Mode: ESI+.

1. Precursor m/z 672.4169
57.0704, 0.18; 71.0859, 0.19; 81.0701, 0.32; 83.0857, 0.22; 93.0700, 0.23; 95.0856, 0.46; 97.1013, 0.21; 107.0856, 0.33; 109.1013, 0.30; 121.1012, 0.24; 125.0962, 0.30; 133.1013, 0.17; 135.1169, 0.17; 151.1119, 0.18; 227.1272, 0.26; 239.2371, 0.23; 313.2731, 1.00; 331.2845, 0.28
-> Ion C31H62NO14+, likely [M+NH4]+ of C31H58O14; structure open. Retention 5.1 min.
Peak formulas, by exact mass: 331.2845 C19H39O4+; 313.2731 C19H37O3+; 239.2371 C16H31O+; 227.1272 C12H19O4+; 151.1119 C10H15O+; 135.1169 C10H15+; 109.1013 C8H13+; 107.0856 C8H11+; 97.1013 C7H13+; 95.0856 C7H11+; 93.0700 C7H9+; 83.0857 C6H11+; 81.0701 C6H9+; 71.0859 C5H11+; 57.0704 C4H9+

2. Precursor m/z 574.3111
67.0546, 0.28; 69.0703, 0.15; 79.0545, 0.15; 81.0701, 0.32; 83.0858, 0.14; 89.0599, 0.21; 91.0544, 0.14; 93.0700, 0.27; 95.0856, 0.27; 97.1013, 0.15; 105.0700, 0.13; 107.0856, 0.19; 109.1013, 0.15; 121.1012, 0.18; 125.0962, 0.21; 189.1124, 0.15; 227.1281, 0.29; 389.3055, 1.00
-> Composition C28H49NO9P+; not identified further. Class: Glycerophospholipids. A better scan would help confirm this. Retention 5.1 min.
Peak formulas, by exact mass: 389.3055 C25H41O3+ (loss of C3H8NO6P); 227.1281 C12H19O4+; 189.1124 C9H17O4+; 109.1013 C8H13+; 107.0856 C8H11+; 105.0700 C8H9+; 97.1013 C7H13+; 95.0856 C7H11+; 93.0700 C7H9+; 91.0544 C7H7+; 89.0599 C4H9O2+; 83.0858 C6H11+; 81.0701 C6H9+; 79.0545 C6H7+; 69.0703 C5H9+; 67.0546 C5H7+

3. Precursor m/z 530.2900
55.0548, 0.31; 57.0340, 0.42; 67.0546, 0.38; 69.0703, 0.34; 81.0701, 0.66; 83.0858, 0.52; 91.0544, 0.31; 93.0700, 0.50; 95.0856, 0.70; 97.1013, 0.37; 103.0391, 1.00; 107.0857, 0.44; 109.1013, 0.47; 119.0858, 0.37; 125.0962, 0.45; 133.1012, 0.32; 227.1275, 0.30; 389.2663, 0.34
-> Tentative composition C26H45NO8P+. This spectrum alone may not be enough to confirm it. Retention 5.1 min.
Peak formulas, by exact mass: 227.1275 C12H19O4+; 119.0858 C9H11+; 109.1013 C8H13+; 107.0857 C8H11+; 103.0391 C4H7O3+; 97.1013 C7H13+; 95.0856 C7H11+; 93.0700 C7H9+; 91.0544 C7H7+; 83.0858 C6H11+; 81.0701 C6H9+; 69.0703 C5H9+; 67.0546 C5H7+; 57.0340 C3H5O+; 55.0548 C4H7+

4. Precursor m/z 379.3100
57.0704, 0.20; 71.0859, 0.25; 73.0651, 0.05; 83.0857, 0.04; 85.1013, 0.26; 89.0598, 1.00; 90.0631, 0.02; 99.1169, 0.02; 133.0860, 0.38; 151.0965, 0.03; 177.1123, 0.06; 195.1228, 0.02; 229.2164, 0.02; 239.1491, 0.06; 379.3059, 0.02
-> Small ions: 89.0598 C4H9O2+, 85.1013 C6H13+, 71.0859 C5H11+, 57.0704 C4H9+. Commonly read as 89.0598 (polyethylene glycol unit), though other structures fit. Formula: undetermined. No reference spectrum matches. Retention 5.2 min.

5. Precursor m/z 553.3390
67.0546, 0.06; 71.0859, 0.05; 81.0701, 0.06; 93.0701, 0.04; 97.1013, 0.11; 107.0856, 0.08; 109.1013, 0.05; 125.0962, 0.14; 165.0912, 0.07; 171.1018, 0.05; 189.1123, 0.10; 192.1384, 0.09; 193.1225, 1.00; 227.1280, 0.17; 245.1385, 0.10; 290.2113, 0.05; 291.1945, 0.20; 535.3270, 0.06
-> Small ions: 107.0856 C8H11+, 97.1013 C7H13+, 81.0701 C6H9+, 71.0859 C5H11+, 67.0546 C5H7+. Formula candidates: C31H45N4O5+, score 0.20; C29H50N2O6P+, score 0.09. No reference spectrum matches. Retention 5.3 min.

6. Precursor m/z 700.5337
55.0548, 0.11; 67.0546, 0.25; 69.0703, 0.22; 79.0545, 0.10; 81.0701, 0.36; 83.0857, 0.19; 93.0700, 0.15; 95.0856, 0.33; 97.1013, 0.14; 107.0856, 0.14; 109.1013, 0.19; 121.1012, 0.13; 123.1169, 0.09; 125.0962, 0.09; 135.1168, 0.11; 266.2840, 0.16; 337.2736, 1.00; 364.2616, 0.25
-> Small ions: 135.1168 C10H15+, 123.1169 C9H15+, 109.1013 C8H13+, 107.0856 C8H11+, 97.1013 C7H13+, 95.0856 C7H11+, 93.0700 C7H9+, 83.0857 C6H11+, 81.0701 C6H9+, 79.0545 C6H7+, 69.0703 C5H9+, 67.0546 C5H7+, 55.0548 C4H7+. Formula candidates: C39H74NO9+, score 0.47. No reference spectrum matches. Retention 5.4 min.

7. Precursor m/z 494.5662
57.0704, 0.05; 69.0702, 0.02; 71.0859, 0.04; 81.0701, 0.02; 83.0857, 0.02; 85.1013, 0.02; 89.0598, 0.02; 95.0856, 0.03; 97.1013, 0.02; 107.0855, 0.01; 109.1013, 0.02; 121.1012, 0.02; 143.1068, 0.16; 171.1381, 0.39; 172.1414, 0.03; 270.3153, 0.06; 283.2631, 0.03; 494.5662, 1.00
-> Tentative composition C34H72N+. Retention 5.8 min.

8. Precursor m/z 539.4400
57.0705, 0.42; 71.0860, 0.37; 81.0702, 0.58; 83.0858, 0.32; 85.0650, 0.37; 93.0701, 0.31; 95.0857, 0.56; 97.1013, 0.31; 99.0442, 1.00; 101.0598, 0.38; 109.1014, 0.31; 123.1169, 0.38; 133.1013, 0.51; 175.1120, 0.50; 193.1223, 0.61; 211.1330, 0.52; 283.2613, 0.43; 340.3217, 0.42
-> Small ions: 123.1169 C9H15+, 109.1014 C8H13+, 97.1013 C7H13+, 95.0857 C7H11+, 93.0701 C7H9+, 85.0650 C5H9O+, 83.0858 C6H11+, 81.0702 C6H9+, 71.0860 C5H11+, 57.0705 C4H9+. Formula candidates: C31H59N2O5+, score 0.23. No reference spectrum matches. Retention 5.8 min.

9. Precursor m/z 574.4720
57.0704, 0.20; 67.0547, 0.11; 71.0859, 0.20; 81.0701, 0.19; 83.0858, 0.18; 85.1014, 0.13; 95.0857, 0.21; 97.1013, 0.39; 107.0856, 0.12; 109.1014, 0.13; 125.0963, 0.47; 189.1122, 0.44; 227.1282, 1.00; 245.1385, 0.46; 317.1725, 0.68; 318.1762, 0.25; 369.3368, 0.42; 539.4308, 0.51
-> Small ions: 109.1014 C8H13+, 107.0856 C8H11+, 97.1013 C7H13+, 95.0857 C7H11+, 85.1014 C6H13+, 83.0858 C6H11+, 81.0701 C6H9+, 71.0859 C5H11+, 67.0547 C5H7+, 57.0704 C4H9+. Formula: undetermined. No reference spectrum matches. Retention 6.2 min.

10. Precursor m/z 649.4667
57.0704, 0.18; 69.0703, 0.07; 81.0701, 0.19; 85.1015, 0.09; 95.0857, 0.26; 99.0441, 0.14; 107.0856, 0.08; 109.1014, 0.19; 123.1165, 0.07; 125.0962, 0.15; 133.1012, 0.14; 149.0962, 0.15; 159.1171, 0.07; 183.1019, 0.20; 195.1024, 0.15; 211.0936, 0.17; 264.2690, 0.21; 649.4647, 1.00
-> Tentative composition C36H66NaO8+. Retention 6.6 min.
Peak formulas, by exact mass: 649.4647 C36H66NaO8+ (precursor); 211.0936 C9H16NaO4+; 195.1024 C11H15O3+; 183.1019 C10H15O3+; 159.1171 C12H15+; 149.0962 C10H13O+; 123.1165 C9H15+; 109.1014 C8H13+; 107.0856 C8H11+; 99.0441 C5H7O2+; 95.0857 C7H11+; 85.1015 C6H13+; 81.0701 C6H9+; 69.0703 C5H9+; 57.0704 C4H9+

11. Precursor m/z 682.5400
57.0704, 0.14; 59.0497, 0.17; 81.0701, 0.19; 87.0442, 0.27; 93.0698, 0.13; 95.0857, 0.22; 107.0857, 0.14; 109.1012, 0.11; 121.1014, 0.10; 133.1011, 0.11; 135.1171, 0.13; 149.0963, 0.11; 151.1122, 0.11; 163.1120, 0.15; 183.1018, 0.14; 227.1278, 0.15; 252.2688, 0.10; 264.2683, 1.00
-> Formula candidates: C43H72NO5+, score 0.69. The first would be C43H68O5 as [M+NH4]+. Under C43H72NO5+: fragments: 264.2683 C18H34N+, 252.2688 C17H34N+, 227.1278 C12H19O4+, 183.1018 C10H15O3+, 163.1120 C11H15O+, 151.1122 C10H15O+, 149.0963 C10H13O+, 135.1171 C10H15+, 109.1012 C8H13+, 107.0857 C8H11+, 95.0857 C7H11+, 93.0698 C7H9+, 87.0442 C4H7O2+, 81.0701 C6H9+, 59.0497 C3H7O+, 57.0704 C4H9+. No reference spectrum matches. Retention 6.7 min.

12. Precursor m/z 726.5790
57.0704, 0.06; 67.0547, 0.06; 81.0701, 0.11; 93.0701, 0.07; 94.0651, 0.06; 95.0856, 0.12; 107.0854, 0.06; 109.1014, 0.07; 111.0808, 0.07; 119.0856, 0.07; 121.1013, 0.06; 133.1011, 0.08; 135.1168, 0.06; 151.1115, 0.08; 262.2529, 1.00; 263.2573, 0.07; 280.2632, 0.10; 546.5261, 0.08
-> Formula candidates: C42H81NO6P+, score 0.74. The first would be C42H80NO6P as [M+H]+. Under C42H81NO6P+: peaks explained: 546.5261 C36H68NO2+, 280.2632 C18H34NO+, 262.2529 C18H32N+, 151.1115 C10H15O+, 135.1168 C10H15+, 119.0856 C9H11+, 111.0808 C7H11O+, 109.1014 C8H13+, 107.0854 C8H11+, 95.0856 C7H11+, 94.0651 C6H8N+, 93.0701 C7H9+, 81.0701 C6H9+, 67.0547 C5H7+, 57.0704 C4H9+. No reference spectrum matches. Retention 6.9 min.

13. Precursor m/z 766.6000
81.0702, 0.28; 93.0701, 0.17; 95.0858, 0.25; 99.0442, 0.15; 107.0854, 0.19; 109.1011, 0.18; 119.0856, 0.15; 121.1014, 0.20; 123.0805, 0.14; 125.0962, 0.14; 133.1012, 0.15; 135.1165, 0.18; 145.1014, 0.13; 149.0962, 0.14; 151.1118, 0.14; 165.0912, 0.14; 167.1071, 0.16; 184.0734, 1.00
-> Small ions: 145.1014 C11H13+, 135.1165 C10H15+, 119.0856 C9H11+, 109.1011 C8H13+, 107.0854 C8H11+, 95.0858 C7H11+, 93.0701 C7H9+, 81.0702 C6H9+. Formula: undetermined. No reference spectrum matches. Retention 6.9 min.

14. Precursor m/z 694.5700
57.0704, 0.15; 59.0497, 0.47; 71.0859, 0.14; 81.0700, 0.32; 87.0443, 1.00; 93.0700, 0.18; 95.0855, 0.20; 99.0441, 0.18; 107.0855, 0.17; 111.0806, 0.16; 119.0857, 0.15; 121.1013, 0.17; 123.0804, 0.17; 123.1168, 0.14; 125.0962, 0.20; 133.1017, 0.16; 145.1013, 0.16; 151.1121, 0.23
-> Small ions: 151.1121 C10H15O+, 145.1013 C11H13+, 123.1168 C9H15+, 119.0857 C9H11+, 107.0855 C8H11+, 95.0855 C7H11+, 93.0700 C7H9+, 87.0443 C4H7O2+, 81.0700 C6H9+, 71.0859 C5H11+, 59.0497 C3H7O+, 57.0704 C4H9+. Formula: undetermined. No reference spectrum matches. Retention 7.0 min.

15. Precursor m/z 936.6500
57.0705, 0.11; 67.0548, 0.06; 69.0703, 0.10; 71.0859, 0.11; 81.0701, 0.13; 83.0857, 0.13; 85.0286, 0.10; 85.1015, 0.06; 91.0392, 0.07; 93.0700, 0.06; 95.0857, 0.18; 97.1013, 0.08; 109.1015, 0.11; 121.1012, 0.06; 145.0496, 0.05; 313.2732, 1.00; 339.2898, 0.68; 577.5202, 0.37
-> Small ions: 109.1015 C8H13+, 97.1013 C7H13+, 95.0857 C7H11+, 93.0700 C7H9+, 91.0392 C3H7O3+, 85.1015 C6H13+, 85.0286 C4H5O2+, 83.0857 C6H11+, 81.0701 C6H9+, 71.0859 C5H11+, 69.0703 C5H9+, 67.0548 C5H7+, 57.0705 C4H9+. Formula: undetermined. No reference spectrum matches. Retention 7.2 min.

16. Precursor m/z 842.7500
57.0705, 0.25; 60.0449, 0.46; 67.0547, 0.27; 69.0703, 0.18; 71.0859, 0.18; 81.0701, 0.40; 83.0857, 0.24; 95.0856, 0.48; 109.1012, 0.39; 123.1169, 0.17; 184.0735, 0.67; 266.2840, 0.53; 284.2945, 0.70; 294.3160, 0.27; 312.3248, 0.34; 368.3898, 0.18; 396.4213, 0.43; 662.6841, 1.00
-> Precursor loses C6H12O6 to 662.6841. Small ions: 123.1169 C9H15+, 109.1012 C8H13+, 95.0856 C7H11+, 83.0857 C6H11+, 81.0701 C6H9+, 71.0859 C5H11+, 69.0703 C5H9+, 67.0547 C5H7+, 60.0449 C2H6NO+, 57.0705 C4H9+. Formula: undetermined. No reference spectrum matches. Retention 7.4 min.

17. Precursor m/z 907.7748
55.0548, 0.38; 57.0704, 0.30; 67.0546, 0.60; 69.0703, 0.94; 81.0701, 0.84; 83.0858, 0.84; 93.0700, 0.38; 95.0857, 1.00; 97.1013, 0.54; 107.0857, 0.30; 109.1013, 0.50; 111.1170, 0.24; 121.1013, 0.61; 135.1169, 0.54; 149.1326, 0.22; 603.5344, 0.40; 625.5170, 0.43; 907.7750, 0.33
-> Probably CAR 20:1, C27H51NO4, as [2M+H]+. Another ion of the same compound would help confirm this. Retention 7.4 min.
Peak formulas, by exact mass: 907.7750 C54H103N2O8+ (precursor); 625.5170 C36H69N2O6+; 149.1326 C11H17+; 135.1169 C10H15+; 111.1170 C8H15+; 109.1013 C8H13+; 107.0857 C8H11+; 97.1013 C7H13+; 95.0857 C7H11+; 93.0700 C7H9+; 83.0858 C6H11+; 81.0701 C6H9+; 69.0703 C5H9+; 67.0546 C5H7+; 57.0704 C4H9+; 55.0548 C4H7+

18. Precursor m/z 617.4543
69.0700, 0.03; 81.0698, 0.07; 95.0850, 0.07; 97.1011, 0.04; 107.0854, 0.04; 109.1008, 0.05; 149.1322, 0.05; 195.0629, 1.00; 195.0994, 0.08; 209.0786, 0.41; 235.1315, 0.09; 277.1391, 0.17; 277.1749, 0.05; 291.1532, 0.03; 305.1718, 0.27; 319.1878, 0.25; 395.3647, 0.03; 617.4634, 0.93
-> Small ions: 109.1008 C8H13+, 95.0850 C7H11+, 81.0698 C6H9+. Formula: undetermined. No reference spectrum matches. Retention 7.5 min.

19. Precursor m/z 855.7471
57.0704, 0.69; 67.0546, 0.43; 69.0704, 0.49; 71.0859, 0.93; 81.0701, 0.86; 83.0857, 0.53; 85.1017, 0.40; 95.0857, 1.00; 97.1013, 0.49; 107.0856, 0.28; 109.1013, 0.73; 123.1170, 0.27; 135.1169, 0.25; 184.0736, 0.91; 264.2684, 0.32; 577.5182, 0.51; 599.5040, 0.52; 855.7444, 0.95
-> Small ions: 135.1169 C10H15+, 123.1170 C9H15+, 109.1013 C8H13+, 107.0856 C8H11+, 97.1013 C7H13+, 95.0857 C7H11+, 85.1017 C6H13+, 83.0857 C6H11+, 81.0701 C6H9+, 71.0859 C5H11+, 69.0704 C5H9+, 67.0546 C5H7+, 57.0704 C4H9+. Formula: undetermined. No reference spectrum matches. Retention 7.5 min.

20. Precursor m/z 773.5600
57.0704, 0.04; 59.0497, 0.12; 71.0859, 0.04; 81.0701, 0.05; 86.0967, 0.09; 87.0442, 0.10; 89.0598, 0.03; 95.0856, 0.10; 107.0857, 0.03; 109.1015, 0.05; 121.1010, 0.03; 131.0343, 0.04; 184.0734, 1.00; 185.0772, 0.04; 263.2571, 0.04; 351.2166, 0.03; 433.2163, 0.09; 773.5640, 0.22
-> Small ions: 109.1015 C8H13+, 95.0856 C7H11+, 87.0442 C4H7O2+, 86.0967 C5H12N+, 59.0497 C3H7O+. Formula: undetermined. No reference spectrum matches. Retention 7.5 min.

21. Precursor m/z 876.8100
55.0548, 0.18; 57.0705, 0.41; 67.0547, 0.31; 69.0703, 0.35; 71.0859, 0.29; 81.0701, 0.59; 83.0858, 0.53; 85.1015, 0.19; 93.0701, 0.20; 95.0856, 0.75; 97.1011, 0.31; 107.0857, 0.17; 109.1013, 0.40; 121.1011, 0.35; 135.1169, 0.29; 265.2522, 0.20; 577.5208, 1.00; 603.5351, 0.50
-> Small ions: 135.1169 C10H15+, 109.1013 C8H13+, 107.0857 C8H11+, 97.1011 C7H13+, 95.0856 C7H11+, 93.0701 C7H9+, 85.1015 C6H13+, 83.0858 C6H11+, 81.0701 C6H9+, 71.0859 C5H11+, 69.0703 C5H9+, 67.0547 C5H7+, 57.0705 C4H9+, 55.0548 C4H7+. Formula: undetermined. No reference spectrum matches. Retention 7.6 min.

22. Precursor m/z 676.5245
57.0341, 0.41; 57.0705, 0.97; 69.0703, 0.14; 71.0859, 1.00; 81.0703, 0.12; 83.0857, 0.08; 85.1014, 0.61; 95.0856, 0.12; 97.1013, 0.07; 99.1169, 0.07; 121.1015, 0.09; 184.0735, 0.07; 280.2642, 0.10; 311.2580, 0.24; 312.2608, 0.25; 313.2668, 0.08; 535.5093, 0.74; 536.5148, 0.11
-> Tentative composition C37H75NO7P+. Class: Glycerophospholipids. Retention 7.7 min.
Peak formulas, by exact mass: 535.5093 C35H67O3+ (loss of C2H8NO4P); 311.2580 C19H35O3+; 280.2642 C18H34NO+; 184.0735 C5H15NO4P+; 99.1169 C7H15+; 97.1013 C7H13+; 95.0856 C7H11+; 85.1014 C6H13+; 83.0857 C6H11+; 81.0703 C6H9+; 71.0859 C5H11+; 69.0703 C5H9+; 57.0705 C4H9+; 57.0341 C3H5O+

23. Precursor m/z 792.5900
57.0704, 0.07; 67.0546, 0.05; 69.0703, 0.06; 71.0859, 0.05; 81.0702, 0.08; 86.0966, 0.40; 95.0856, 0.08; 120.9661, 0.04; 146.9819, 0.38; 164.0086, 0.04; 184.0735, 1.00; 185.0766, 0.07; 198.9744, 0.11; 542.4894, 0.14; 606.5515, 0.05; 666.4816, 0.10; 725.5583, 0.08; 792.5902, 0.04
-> Probably PC O-38:6, C46H82NO7P, as [M+H]+. Retention 7.7 min.
Peak formulas, by exact mass: 792.5902 C46H83NO7P+ (precursor); 184.0735 C5H15NO4P+; 95.0856 C7H11+; 86.0966 C5H12N+; 81.0702 C6H9+; 71.0859 C5H11+; 69.0703 C5H9+; 67.0546 C5H7+; 57.0704 C4H9+

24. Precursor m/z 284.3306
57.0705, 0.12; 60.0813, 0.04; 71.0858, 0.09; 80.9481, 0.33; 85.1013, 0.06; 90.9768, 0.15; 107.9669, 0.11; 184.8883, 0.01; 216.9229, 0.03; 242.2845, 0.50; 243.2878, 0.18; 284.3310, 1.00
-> Precursor loses C3H6 to 242.2845. Small ions: 85.1013 C6H13+, 71.0858 C5H11+, 60.0813 C3H10N+, 57.0705 C4H9+. Formula: undetermined. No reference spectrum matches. Retention 7.7 min.

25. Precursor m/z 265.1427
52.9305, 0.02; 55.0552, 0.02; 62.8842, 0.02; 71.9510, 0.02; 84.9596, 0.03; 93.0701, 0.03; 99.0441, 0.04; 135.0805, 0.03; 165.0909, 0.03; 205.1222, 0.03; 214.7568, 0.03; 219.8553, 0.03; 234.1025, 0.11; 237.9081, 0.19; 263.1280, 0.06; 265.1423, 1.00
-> Precursor loses C2H4O2 to 205.1222. Small ions: 93.0701 C7H9+, 55.0552 C4H7+. Formula: undetermined. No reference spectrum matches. Retention 8.0 min.

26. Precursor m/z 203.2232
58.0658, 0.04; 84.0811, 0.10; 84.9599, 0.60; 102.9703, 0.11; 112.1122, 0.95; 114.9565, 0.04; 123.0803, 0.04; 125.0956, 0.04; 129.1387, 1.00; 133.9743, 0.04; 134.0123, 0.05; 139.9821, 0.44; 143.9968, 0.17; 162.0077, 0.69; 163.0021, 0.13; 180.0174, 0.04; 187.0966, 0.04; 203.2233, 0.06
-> [M+H]+ of C10H26N4, probably Spermine, NCCCNCCCCNCCCN. Much of the strong signal is not assigned to this ion. Retention 8.1 min.

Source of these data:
Source: Homo sapiens
MS platform: Q Exactive
Study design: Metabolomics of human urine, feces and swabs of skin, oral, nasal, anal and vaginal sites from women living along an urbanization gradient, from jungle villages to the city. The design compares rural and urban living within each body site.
Clinical group: healthy
Method: C18 positive ESI, Q Exactive
Extract: ethanol-water (9:1)
Material: vagina
Dataset: Amerindians UrbanizationGradient
Keywords: feces, urine, skin, urban
